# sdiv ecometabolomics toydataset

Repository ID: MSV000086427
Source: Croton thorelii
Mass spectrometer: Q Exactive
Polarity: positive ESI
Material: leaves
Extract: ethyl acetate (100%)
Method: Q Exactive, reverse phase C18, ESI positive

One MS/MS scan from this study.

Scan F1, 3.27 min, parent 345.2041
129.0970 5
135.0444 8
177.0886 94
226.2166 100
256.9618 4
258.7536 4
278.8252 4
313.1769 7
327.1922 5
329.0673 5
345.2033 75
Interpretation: Ion formula C19H30NaO4+; adduct and structure open. This ion alone may not settle the call.
